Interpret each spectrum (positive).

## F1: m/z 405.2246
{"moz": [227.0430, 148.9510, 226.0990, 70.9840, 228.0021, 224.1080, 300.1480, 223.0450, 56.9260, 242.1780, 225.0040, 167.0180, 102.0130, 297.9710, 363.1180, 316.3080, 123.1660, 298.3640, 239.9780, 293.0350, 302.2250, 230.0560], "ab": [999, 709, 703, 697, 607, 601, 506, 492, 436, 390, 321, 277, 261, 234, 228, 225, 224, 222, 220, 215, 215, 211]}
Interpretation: Ion formula probably C21H34NaO6+. Another ion of the same compound would help confirm this. Some main peaks are unassigned, so the spectrum may be mixed. Eluted at 38.8 min.

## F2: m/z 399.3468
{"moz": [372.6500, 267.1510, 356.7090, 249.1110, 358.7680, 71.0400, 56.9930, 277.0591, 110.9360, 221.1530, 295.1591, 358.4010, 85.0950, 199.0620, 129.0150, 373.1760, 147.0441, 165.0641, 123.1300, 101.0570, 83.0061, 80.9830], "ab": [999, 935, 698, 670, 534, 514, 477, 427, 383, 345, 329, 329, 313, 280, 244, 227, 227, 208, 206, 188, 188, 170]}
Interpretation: Ion formula probably C24H47O4+. Some main peaks are unassigned, so the spectrum may be mixed. Eluted at 38.8 min.

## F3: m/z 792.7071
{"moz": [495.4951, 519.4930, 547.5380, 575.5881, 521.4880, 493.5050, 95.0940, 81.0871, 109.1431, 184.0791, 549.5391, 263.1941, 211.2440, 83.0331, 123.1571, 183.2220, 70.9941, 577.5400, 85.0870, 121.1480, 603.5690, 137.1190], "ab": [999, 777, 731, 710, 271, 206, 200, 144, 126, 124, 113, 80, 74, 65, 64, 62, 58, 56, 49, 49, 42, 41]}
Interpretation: Ion formula probably C49H94NO6+. This scan alone may not settle the call. Eluted at 38.8 min.

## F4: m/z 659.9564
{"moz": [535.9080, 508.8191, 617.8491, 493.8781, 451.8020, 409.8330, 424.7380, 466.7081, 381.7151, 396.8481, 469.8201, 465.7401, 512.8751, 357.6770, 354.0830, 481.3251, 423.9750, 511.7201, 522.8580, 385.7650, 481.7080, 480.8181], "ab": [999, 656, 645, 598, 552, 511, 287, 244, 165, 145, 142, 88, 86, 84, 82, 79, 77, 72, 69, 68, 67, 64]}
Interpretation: Reads as inorganic or metal-containing ion. Confidence 0.65. Eluted at 38.9 min.

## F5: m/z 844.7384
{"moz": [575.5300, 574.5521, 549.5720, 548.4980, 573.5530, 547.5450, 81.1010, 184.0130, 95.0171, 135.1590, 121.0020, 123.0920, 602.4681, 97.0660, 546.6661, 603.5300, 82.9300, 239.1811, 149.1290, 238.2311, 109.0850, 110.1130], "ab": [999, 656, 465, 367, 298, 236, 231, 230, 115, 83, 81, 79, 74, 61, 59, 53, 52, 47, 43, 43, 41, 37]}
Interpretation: Ion formula probably C53H98NO6+. Eluted at 38.9 min.

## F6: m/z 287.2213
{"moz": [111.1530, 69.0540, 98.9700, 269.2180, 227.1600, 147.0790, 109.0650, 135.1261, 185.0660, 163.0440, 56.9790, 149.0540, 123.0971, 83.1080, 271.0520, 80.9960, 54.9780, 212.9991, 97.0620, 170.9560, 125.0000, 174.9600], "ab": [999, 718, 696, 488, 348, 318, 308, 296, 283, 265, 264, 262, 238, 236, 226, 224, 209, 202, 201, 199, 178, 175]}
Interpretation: Ion formula probably C16H31O4+. This scan alone may not settle the call. Some main peaks are unassigned, so the spectrum may be mixed. Eluted at 38.9 min.

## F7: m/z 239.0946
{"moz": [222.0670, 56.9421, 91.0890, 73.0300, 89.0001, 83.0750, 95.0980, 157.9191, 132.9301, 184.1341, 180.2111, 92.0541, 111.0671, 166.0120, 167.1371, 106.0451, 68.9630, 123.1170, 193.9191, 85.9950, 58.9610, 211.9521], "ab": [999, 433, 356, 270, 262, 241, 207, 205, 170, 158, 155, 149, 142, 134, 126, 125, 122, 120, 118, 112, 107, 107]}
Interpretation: Mass differences fit NH3 to 222.0670. Eluted at 38.9 min.

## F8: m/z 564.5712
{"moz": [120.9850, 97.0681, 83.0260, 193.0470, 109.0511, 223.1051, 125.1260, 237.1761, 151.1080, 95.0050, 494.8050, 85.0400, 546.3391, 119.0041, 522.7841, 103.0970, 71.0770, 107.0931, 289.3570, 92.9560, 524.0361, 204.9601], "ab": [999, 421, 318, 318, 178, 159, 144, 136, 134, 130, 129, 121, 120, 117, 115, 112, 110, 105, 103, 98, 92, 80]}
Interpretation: Unknown. Eluted at 38.9 min.

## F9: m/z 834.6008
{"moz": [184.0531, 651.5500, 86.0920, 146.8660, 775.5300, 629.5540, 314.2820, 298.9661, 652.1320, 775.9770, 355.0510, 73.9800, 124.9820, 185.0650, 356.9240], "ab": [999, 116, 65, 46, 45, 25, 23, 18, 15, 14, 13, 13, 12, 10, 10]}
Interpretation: Ion formula probably C48H85NO8P+. This scan alone may not settle the call. Eluted at 38.9 min.

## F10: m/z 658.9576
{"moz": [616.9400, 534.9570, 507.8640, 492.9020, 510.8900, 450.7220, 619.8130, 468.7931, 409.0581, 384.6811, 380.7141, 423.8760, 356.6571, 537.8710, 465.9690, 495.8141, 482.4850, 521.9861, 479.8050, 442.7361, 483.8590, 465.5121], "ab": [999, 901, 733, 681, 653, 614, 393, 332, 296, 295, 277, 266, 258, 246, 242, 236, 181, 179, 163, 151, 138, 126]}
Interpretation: Reads as inorganic or metal-containing ion. Confidence 0.65. Eluted at 38.9 min.

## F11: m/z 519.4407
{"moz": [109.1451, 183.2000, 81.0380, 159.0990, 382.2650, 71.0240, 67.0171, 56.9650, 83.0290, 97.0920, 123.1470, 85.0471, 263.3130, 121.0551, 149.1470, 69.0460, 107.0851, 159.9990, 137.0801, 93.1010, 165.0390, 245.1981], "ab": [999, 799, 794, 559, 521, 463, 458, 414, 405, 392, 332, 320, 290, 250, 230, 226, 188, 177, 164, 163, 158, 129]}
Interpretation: Unknown. Eluted at 38.9 min.

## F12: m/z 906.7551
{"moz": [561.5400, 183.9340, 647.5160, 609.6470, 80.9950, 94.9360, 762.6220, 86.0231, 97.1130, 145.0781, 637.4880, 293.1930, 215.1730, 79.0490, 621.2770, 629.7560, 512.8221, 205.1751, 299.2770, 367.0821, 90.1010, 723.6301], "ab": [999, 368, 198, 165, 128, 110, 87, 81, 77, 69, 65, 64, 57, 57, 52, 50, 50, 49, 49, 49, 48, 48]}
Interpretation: Ion formula probably C58H100NO6+. Eluted at 38.9 min.

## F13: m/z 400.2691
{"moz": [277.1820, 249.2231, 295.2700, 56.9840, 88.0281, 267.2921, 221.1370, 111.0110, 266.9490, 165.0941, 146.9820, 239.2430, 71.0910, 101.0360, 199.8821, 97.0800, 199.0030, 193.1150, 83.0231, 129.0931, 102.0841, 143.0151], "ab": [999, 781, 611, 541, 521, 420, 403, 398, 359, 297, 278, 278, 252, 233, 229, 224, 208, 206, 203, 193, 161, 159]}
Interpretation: Ion formula probably C21H38NO6+. Some main peaks are unassigned, so the spectrum may be mixed. Eluted at 38.9 min.

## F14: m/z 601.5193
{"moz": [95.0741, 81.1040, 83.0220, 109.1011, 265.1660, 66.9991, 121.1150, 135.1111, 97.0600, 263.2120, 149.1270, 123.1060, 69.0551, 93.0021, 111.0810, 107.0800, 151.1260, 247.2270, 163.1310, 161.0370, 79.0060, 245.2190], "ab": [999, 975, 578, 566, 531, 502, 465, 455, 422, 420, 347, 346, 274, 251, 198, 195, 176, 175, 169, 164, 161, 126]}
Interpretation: No confident match or formula. Eluted at 38.9 min.

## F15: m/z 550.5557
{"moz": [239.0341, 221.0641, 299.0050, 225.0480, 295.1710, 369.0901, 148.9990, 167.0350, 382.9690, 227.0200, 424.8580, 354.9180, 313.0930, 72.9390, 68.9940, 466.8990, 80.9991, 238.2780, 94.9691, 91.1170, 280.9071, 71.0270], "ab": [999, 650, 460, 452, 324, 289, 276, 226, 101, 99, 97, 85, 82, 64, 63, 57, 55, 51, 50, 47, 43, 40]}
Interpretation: Ion formula probably C36H72NO2+. Another ion of the same compound would help confirm this. Some main peaks are unassigned, so the spectrum may be mixed. Eluted at 38.9 min.

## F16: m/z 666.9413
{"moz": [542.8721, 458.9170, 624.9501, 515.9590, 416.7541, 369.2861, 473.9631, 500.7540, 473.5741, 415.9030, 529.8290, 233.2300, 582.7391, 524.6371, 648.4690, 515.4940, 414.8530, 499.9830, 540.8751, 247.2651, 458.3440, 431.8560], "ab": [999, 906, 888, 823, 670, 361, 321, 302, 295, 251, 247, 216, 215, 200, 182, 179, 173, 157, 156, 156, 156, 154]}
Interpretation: Reads as inorganic or metal-containing ion. Confidence 0.65. Eluted at 38.9 min.

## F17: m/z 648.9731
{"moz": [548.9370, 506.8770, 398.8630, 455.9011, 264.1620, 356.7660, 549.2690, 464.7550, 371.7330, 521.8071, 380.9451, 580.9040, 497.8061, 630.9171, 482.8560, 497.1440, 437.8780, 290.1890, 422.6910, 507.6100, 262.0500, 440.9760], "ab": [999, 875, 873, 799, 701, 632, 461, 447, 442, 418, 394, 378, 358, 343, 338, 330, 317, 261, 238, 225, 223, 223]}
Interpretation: Reads as inorganic or metal-containing ion. Confidence 0.65. Eluted at 38.9 min.

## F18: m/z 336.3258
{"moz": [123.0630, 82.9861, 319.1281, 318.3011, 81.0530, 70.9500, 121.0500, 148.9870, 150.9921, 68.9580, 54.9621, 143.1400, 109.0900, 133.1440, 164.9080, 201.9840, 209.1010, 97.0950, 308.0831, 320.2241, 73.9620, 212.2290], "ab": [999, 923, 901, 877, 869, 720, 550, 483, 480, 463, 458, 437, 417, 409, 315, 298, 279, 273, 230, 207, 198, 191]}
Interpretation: No annotation. Eluted at 38.9 min.

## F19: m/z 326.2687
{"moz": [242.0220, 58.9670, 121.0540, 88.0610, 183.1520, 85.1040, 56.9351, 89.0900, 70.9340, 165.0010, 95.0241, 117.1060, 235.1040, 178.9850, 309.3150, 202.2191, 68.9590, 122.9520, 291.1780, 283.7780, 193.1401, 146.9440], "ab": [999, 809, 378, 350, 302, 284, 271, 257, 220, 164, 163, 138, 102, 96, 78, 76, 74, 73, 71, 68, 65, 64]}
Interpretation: Unknown. Eluted at 38.9 min.

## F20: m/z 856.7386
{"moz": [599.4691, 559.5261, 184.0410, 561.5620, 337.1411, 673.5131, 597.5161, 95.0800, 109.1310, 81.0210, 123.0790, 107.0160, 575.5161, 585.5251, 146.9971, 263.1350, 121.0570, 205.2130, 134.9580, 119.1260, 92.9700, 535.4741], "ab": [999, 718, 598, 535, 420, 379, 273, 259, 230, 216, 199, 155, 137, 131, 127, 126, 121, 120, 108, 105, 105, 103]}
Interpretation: Ion formula probably C54H98NO6+. Eluted at 38.9 min.

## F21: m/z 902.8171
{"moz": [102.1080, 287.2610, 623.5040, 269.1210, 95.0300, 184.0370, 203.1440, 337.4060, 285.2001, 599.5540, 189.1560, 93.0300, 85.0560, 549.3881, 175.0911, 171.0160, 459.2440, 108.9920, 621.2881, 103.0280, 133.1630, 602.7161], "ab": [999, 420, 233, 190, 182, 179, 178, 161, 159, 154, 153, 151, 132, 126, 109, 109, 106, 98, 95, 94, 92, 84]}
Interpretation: Ion formula probably C57H108NO6+. Some main peaks are unassigned, so the spectrum may be mixed. Eluted at 38.9 min.

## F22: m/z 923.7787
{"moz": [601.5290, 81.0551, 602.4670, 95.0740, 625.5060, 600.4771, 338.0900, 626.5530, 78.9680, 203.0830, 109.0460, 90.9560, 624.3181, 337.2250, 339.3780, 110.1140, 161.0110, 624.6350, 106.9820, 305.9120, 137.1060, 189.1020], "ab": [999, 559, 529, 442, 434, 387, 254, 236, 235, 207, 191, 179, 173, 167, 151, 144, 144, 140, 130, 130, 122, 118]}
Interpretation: Ion formula probably C58H103N2O6+. Another ion of the same compound would help confirm this. Eluted at 38.9 min.

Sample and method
Species: Homo sapiens
MS platform: Orbitrap Eclipse
Material: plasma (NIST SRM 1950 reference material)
Method: MS/MS in quadrupole linear ion trap
Title: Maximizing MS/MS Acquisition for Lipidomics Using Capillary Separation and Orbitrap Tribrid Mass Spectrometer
Tags: lipidomics, nanoLC, tribrid instrument
